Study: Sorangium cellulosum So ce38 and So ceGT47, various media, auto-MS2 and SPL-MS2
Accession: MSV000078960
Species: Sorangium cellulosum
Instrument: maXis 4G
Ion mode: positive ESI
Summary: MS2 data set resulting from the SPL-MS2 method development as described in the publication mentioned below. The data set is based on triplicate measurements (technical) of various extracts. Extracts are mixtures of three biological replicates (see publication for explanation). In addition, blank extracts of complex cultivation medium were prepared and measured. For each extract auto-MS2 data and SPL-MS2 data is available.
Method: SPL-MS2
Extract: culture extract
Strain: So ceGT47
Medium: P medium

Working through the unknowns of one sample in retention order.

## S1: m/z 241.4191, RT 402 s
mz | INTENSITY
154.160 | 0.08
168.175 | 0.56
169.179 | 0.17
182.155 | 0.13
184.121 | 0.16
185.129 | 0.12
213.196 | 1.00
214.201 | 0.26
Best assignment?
Not annotated.

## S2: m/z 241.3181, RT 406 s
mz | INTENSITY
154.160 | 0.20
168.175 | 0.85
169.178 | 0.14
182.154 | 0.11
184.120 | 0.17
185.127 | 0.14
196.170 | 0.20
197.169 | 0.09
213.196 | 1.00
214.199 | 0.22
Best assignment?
No confident match or formula.

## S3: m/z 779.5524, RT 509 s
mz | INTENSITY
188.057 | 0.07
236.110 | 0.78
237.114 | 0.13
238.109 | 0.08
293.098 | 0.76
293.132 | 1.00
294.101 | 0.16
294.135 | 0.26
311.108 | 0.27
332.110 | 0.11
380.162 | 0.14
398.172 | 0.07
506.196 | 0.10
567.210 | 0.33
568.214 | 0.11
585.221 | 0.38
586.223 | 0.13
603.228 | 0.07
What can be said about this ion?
Tentatively the lipid PS 34:1 (C40H76NO10P, [M+NH4]+).

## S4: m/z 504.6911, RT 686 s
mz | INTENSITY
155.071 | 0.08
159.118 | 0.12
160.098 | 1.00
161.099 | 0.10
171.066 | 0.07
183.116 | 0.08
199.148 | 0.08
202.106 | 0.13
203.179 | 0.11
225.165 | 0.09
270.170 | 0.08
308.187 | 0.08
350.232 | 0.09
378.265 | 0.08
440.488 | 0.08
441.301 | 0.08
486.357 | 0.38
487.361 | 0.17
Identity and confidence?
Low-mass fragments fit 155.071 C8H11O3+.

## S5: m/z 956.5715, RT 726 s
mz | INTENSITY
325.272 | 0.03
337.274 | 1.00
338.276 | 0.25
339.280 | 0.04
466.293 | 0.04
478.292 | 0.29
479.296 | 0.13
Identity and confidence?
Best ion formula, uncertain: C46H89N2O14P2+. What was isolated is the M+1 isotope of that ion. (p = 0.67)

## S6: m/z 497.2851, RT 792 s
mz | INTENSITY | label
155.032 | 0.06 | C5H8NaO4+
300.162 | 0.05 | 
339.194 | 0.08 | 
339.290 | 0.08 | C21H39O3+
365.245 | 0.07 | C23H34NaO2+
383.184 | 0.05 | C21H28NaO5+
395.254 | 0.06 | C24H36NaO3+
401.192 | 0.56 | C21H30NaO6+ loss of C7H12
402.196 | 0.14 | 
403.202 | 0.09 | 
417.159 | 0.07 | 
439.289 | 0.05 | 
480.280 | 0.06 | 
497.288 | 1.00 | C28H42NaO6+ precursor
Identity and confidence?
C28H42NaO6+; most likely C28H42O6 as [M+Na]+. No structure assigned. (p = 0.75)

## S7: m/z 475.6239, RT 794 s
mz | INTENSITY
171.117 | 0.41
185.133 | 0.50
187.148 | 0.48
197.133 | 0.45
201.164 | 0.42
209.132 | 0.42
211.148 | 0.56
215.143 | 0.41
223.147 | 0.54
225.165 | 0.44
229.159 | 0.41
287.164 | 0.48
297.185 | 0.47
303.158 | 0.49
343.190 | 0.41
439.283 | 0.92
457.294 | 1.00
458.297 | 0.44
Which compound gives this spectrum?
Low-mass fragments fit 171.117 C13H15+.

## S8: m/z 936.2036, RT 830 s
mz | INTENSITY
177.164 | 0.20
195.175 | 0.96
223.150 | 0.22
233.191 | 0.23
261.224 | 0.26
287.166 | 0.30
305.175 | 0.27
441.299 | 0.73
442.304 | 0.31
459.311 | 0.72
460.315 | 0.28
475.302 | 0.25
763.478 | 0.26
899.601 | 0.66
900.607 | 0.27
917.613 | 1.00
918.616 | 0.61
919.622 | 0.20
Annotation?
Unknown.

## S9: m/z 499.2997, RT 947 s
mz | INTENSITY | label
173.019 | 0.04 | 
229.048 | 0.04 | 
243.231 | 0.04 | 
247.057 | 0.07 | C6H16O8P+
271.262 | 0.06 | C17H35O2+
327.289 | 1.00 | C20H39O3+
328.292 | 0.21 | 
355.265 | 0.04 | 
390.294 | 0.04 | 
395.250 | 0.05 | 
401.227 | 0.11 | C17H38O8P+ loss of C6H10O
497.324 | 0.07 | 
What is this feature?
C23H48O9P+; most likely C23H47O9P as [M+H]+. No structure assigned. Likely class: Glycerophospholipids. (p = 0.94)

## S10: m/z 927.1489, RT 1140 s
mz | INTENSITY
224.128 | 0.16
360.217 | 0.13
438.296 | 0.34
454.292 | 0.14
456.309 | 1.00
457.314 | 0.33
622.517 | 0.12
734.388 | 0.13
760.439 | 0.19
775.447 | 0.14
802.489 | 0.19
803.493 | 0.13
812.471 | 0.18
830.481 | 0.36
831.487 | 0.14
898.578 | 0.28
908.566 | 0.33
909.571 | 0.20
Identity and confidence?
No annotation.
